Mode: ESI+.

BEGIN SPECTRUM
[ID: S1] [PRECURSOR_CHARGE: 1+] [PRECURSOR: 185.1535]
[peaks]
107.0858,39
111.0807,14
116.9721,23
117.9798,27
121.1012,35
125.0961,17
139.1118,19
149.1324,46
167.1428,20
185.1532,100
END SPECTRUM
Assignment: Fragments with one fitting formula: 167.1428 C11H19O+, 139.1118 C9H15O+, 125.0961 C8H13O+, 111.0807 C7H11O+. Formula: undetermined. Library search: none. It comes off at 311 s.

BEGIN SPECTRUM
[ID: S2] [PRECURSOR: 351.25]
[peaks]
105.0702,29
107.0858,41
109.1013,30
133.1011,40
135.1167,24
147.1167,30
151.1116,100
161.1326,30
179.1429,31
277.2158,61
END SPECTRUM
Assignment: Fragments with one fitting formula: 151.1116 C10H15O+, 147.1167 C11H15+, 135.1167 C10H15+, 133.1011 C10H13+, 109.1013 C8H13+, 107.0858 C8H11+, 105.0702 C8H9+. Formula: undetermined. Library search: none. It comes off at 311 s.

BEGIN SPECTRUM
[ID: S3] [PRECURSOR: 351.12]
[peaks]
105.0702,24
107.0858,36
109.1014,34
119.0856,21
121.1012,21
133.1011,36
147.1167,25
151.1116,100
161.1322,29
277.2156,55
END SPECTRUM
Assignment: Fragments with one fitting formula: 161.1322 C12H17+, 151.1116 C10H15O+, 147.1167 C11H15+, 133.1011 C10H13+, 119.0856 C9H11+, 109.1014 C8H13+, 107.0858 C8H11+, 105.0702 C8H9+. Formula: undetermined. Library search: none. It comes off at 312 s.

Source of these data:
Listed for the study as a whole: Homo sapiens, Felis catus
Instrument: qExactive
Preparation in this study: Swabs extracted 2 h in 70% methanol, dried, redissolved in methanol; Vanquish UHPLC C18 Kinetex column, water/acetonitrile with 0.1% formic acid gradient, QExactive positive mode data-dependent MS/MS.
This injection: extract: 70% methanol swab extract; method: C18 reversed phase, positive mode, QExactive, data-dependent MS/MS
Data set: Fermentation Festival Samples GNPS
